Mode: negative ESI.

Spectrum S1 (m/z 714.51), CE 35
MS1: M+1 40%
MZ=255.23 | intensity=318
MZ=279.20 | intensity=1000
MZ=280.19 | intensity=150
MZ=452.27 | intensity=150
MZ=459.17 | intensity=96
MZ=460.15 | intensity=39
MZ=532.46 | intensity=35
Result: Best ion formula, uncertain: C39H73NO8P-. This spectrum alone may not be enough to confirm it. Estimated probability 0.54. RT 72.1 min.

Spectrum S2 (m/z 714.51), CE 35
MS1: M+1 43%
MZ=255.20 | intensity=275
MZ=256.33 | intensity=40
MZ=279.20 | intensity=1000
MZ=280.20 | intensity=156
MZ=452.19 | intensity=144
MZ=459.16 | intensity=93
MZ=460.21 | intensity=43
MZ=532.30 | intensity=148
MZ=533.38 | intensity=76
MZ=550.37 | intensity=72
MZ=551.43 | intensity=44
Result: Best ion formula, uncertain: C39H73NO8P-. This spectrum alone may not be enough to confirm it. Estimated probability 0.58. RT 71.2 min.

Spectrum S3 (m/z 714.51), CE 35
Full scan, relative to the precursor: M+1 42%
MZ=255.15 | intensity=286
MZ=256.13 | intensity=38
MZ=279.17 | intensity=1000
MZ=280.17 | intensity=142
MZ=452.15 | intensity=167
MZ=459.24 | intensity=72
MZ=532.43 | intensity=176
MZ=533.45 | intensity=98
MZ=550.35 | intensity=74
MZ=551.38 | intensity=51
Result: Best ion formula, uncertain: C39H73NO8P-. This spectrum alone may not be enough to confirm it. RT 71.0 min.

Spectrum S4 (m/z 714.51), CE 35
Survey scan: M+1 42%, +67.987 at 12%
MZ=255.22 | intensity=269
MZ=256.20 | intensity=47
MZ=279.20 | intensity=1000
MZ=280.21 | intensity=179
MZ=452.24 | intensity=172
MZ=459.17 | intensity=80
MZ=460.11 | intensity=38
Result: Best ion formula, uncertain: C39H73NO8P-. This spectrum alone may not be enough to confirm it. Estimated probability 0.61. RT 72.4 min.

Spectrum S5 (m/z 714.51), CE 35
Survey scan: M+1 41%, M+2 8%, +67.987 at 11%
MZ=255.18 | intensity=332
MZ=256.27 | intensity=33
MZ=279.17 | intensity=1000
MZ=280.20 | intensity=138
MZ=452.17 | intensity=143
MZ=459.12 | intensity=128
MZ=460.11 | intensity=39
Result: Best ion formula, uncertain: C39H73NO8P-. This spectrum alone may not be enough to confirm it. RT 73.7 min.

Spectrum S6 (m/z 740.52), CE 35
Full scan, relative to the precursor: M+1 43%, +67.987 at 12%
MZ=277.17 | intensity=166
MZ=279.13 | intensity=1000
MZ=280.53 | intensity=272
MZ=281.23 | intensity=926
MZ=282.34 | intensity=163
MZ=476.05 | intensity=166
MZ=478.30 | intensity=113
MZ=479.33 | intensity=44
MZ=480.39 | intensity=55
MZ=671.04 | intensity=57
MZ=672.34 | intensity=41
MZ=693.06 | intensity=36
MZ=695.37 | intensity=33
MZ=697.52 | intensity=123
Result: Best ion formula, uncertain: C41H75NO8P-. This spectrum alone may not be enough to confirm it. RT 71.1 min.

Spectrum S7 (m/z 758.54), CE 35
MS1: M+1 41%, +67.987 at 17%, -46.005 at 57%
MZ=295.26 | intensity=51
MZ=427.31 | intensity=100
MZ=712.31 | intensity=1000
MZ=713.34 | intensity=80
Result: Best ion formula, uncertain: C41H76NO11-. This spectrum alone may not be enough to confirm it. RT 71.1 min.

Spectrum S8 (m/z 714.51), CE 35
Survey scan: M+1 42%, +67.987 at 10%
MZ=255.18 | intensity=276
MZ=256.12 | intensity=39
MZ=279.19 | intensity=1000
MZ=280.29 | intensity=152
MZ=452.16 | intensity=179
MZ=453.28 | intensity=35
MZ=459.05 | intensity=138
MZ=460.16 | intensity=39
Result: Best ion formula, uncertain: C39H73NO8P-. This spectrum alone may not be enough to confirm it. Estimated probability 0.60. RT 72.2 min.

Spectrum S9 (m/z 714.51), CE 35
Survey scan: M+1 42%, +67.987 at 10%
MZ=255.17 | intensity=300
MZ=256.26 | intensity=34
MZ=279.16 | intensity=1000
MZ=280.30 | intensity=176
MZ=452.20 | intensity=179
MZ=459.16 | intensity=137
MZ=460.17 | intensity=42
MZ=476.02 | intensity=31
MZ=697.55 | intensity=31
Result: Best ion formula, uncertain: C39H73NO8P-. This spectrum alone may not be enough to confirm it. Estimated probability 0.51. RT 73.6 min.

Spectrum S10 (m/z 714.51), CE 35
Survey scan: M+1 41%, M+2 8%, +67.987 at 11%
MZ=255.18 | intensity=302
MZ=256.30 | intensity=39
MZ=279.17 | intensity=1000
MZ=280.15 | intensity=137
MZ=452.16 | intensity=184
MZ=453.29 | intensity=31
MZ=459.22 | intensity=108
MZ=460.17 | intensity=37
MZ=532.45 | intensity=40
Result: Best ion formula, uncertain: C39H73NO8P-. This spectrum alone may not be enough to confirm it. RT 72.1 min.

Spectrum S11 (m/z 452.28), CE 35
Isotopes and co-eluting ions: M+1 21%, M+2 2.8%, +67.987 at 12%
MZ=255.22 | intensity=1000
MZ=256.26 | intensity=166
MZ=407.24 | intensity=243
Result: Best ion formula, uncertain: C21H43NO7P-. This spectrum alone may not be enough to confirm it. Estimated probability 0.55. RT 71.7 min.

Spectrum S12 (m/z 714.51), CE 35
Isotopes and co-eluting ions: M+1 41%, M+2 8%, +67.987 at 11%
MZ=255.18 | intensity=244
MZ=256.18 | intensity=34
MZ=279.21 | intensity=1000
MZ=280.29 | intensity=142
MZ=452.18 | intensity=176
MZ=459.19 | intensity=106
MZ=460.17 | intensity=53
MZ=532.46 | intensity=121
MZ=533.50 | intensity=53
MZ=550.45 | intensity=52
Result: Best ion formula, uncertain: C39H73NO8P-. This spectrum alone may not be enough to confirm it. Estimated probability 0.59. RT 71.5 min.

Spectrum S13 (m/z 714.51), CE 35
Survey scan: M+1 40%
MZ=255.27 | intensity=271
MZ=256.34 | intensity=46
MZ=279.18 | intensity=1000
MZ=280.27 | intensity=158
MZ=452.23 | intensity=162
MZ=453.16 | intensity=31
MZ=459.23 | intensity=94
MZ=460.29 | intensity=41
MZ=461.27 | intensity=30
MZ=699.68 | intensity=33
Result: Best ion formula, uncertain: C39H73NO8P-. This spectrum alone may not be enough to confirm it. Estimated probability 0.54. RT 72.8 min.

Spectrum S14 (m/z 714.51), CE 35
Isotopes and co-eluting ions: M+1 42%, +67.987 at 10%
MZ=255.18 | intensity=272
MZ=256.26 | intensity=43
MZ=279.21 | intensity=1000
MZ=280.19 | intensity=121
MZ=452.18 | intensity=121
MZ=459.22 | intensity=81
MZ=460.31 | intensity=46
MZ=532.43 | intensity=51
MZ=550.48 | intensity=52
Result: Best ion formula, uncertain: C39H73NO8P-. This spectrum alone may not be enough to confirm it. Estimated probability 0.60. RT 71.7 min.

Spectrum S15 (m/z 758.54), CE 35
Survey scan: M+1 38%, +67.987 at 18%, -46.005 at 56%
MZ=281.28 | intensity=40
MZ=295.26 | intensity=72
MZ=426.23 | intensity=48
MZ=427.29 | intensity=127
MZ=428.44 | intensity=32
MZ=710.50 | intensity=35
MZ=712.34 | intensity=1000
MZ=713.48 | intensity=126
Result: Best ion formula, uncertain: C41H76NO11-. This spectrum alone may not be enough to confirm it. RT 71.5 min.

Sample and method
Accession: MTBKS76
